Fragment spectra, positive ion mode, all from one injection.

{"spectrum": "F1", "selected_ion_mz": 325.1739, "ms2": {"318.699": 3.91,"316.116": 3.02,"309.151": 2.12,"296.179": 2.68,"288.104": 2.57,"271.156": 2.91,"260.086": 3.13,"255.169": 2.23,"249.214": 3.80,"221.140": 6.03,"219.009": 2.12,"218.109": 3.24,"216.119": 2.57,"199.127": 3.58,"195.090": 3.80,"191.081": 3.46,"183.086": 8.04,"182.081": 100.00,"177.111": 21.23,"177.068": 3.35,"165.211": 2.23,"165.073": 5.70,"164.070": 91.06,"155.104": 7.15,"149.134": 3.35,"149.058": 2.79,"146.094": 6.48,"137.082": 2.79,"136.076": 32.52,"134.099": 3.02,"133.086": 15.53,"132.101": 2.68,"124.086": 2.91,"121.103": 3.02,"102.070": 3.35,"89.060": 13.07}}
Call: Best ion formula, uncertain: C16H25N2O5+. This ion alone may not settle the call. RT = 3.1 min.
Annotated peaks: m/z 182.081 C9H12NO3+ loss of C7H13NO2 | m/z 177.111 C8H17O4+ loss of C8H8N2O | m/z 164.070 C9H10NO2+ loss of C7H15NO3 | m/z 136.076 C8H10NO+ loss of C8H15NO4 | m/z 133.086 C6H13O3+ loss of C10H12N2O2 | m/z 89.060 C4H9O2+

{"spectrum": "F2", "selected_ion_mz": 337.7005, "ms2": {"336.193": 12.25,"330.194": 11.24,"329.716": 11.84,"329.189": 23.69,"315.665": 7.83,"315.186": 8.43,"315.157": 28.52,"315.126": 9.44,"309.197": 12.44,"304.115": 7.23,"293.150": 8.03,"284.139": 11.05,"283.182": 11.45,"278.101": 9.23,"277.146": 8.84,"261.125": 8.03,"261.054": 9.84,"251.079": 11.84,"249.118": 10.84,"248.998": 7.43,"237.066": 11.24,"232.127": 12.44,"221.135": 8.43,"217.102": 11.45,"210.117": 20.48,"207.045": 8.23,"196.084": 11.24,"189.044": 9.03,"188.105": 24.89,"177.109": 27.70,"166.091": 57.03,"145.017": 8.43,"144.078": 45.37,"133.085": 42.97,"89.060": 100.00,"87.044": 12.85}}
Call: Small ions: 89.060 C4H9O2+, 87.044 C4H7O2+. RT = 3.1 min

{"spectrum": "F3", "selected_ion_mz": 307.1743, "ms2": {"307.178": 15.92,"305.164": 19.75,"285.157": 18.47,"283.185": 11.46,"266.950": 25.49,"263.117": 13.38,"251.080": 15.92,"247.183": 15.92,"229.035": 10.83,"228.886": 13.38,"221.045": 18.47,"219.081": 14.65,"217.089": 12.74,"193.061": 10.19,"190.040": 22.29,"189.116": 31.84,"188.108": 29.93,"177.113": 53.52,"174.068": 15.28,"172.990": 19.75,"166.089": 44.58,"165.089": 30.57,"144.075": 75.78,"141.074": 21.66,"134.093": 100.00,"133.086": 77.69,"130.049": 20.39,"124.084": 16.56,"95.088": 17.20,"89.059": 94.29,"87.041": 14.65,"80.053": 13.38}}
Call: Small ions: 133.086 C6H13O3+, 130.049 C5H8NO3+, 89.059 C4H9O2+. RT = 3.1 min

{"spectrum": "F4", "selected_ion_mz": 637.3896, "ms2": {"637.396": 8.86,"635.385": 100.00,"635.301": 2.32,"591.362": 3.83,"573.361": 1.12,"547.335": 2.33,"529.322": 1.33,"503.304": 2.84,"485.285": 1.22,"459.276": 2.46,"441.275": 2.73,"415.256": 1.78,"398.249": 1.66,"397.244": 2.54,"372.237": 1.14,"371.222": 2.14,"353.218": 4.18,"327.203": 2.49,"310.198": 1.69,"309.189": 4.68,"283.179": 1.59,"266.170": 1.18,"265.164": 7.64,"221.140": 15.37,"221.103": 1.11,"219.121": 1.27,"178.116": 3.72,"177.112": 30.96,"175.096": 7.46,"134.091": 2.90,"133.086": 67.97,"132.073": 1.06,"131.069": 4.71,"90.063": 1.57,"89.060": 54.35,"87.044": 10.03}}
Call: Tentatively HO-PEG14-OH, OCCOCCOCCOCCOCCOCCOCCOCCOCCOCCOCCOCCOCCOCCO or a related isomer (C28H58O15, [M+H]+). What was isolated is the M+2 isotope of that ion. RT = 3.1 min

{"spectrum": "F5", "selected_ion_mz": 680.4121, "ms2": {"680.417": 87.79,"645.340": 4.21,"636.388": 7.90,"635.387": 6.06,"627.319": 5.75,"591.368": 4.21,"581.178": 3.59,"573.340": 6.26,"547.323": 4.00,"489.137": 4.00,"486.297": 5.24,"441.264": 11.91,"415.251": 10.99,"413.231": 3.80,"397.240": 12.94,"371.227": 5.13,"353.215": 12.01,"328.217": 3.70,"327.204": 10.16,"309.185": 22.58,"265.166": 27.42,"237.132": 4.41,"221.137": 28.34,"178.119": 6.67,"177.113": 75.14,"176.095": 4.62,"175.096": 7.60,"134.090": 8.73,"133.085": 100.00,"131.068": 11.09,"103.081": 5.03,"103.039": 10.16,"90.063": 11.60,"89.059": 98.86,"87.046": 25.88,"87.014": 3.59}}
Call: Small ions: 103.039 C4H7O3+, 89.059 C4H9O2+. RT = 3.2 min

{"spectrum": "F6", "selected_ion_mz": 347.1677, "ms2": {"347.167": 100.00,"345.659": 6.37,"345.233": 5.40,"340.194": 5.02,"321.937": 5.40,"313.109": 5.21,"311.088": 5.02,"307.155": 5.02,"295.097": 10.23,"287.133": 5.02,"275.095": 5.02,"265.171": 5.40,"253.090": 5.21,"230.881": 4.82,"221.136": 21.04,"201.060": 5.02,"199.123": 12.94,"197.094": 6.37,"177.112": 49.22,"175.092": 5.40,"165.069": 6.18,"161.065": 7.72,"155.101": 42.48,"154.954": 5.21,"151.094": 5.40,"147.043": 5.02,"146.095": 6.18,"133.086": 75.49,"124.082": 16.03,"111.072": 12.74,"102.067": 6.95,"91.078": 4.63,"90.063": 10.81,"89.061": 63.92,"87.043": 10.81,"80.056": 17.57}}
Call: Small ions: 146.095 C10H12N+, 87.043 C4H7O2+. RT = 3.2 min

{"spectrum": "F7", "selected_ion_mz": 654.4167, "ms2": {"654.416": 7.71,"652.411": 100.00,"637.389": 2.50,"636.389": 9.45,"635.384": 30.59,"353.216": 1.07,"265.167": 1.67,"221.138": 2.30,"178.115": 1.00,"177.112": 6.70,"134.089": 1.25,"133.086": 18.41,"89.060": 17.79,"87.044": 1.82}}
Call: Tentatively HO-PEG14-OH, OCCOCCOCCOCCOCCOCCOCCOCCOCCOCCOCCOCCOCCOCCO (C28H58O15, [M+NH4]+). What was isolated is the M+2 isotope of that ion. RT = 3.1 min

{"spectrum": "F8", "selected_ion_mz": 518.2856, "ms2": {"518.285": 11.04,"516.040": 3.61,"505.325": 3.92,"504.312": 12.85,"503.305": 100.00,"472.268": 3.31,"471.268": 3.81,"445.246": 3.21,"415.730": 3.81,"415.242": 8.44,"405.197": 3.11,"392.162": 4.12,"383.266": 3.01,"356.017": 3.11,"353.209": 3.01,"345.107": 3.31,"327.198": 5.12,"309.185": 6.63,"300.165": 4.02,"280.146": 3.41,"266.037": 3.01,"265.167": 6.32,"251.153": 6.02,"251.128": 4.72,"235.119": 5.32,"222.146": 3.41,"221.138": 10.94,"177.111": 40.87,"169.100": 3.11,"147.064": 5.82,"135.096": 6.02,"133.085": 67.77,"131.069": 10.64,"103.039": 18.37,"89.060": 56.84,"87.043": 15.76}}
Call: Small ions: 103.039 C4H7O3+, 89.060 C4H9O2+. RT = 3.0 min

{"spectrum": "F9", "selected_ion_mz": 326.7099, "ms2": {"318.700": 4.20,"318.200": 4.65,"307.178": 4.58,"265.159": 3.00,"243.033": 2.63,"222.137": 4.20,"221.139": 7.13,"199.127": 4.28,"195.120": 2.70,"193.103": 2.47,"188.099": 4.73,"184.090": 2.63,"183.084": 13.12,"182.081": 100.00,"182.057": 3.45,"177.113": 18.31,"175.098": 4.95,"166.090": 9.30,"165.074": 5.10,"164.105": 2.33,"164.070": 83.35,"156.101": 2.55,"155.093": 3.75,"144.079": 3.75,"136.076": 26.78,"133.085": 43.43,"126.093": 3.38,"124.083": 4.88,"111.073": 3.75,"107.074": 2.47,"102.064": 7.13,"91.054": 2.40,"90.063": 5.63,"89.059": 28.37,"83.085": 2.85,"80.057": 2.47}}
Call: Small ions: 89.059 C4H9O2+. RT = 3.1 min

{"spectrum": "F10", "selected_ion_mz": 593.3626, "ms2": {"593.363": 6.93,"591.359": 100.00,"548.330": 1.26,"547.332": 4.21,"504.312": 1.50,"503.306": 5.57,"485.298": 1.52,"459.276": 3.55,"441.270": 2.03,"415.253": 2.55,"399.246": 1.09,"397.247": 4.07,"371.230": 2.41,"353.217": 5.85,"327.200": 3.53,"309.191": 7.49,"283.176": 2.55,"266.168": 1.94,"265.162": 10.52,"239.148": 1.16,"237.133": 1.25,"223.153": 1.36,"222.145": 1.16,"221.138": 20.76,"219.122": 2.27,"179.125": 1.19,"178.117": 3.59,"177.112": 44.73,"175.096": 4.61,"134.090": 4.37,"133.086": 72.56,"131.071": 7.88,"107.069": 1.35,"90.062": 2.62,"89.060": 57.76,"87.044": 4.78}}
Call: Small ions: 131.071 C6H11O3+, 89.060 C4H9O2+. RT = 3.0 min

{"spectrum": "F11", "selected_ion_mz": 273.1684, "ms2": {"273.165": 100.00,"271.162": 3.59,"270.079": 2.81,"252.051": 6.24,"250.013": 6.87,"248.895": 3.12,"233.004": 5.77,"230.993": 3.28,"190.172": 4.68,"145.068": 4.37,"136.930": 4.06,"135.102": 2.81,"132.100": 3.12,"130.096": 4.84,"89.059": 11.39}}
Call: Small ions: 135.102 C6H15O3+, 130.096 C5H12N3O+, 89.059 C4H9O2+. RT = 3.0 min

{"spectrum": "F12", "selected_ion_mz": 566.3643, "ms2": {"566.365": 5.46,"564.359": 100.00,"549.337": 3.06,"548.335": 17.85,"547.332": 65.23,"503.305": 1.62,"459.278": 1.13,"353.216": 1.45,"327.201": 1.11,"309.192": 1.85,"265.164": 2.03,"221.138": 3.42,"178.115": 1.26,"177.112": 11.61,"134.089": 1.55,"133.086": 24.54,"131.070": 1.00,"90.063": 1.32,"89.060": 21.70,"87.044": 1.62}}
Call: Small ions: 133.086 C6H13O3+, 89.060 C4H9O2+. RT = 3.0 min

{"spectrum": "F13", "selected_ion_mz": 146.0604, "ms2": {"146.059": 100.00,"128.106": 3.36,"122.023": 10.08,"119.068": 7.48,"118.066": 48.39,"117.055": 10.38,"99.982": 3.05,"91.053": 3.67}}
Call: The ion is C9H8NO+. Class: Indoles and derivatives. This scan alone may not settle the call. RT = 3.0 min.
Annotated peaks: m/z 146.059 precursor | m/z 118.066 C8H8N+ loss of CO

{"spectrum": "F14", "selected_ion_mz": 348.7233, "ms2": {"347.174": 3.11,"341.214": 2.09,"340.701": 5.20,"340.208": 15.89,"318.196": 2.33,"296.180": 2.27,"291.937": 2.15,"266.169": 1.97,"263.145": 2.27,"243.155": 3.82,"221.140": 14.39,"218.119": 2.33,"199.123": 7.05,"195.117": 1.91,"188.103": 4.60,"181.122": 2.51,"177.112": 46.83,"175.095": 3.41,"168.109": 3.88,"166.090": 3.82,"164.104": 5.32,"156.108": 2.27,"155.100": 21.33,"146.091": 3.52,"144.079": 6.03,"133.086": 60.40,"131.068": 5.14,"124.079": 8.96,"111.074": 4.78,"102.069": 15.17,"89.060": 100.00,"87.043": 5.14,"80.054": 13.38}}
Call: Small ions: 133.086 C6H13O3+, 89.060 C4H9O2+, 87.043 C4H7O2+. RT = 3.2 min

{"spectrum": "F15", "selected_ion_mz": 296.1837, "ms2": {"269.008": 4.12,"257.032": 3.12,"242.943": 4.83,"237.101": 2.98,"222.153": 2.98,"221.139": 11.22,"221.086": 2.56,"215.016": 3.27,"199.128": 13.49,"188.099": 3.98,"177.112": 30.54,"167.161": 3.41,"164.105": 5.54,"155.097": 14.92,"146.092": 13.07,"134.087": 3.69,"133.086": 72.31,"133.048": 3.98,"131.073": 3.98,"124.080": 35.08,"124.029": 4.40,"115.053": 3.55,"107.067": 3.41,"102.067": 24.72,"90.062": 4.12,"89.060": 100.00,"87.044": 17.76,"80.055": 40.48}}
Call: Small ions: 133.086 C6H13O3+, 89.060 C4H9O2+, 87.044 C4H7O2+. RT = 3.0 min

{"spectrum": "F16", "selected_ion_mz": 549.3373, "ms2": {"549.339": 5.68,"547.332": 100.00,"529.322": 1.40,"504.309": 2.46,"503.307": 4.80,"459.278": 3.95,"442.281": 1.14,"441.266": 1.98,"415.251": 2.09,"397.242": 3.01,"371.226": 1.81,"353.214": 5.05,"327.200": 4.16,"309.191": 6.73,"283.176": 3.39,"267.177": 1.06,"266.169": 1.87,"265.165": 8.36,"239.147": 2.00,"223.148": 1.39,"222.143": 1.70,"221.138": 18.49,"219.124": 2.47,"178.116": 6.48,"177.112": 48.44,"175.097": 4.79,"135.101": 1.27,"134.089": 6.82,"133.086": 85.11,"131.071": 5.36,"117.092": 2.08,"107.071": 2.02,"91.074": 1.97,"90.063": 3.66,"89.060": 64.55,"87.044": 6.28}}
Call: Small ions: 131.071 C6H11O3+, 89.060 C4H9O2+, 87.044 C4H7O2+. RT = 3.0 min

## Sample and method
Species: Homo sapiens
Acquired on: maXis impact HD
Preparation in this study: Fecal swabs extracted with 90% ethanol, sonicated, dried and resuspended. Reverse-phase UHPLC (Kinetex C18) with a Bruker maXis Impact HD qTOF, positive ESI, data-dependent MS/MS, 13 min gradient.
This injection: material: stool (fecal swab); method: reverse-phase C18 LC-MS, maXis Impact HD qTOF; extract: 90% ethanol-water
Study: American Gut Phase 1 - Metabolomics
Accession: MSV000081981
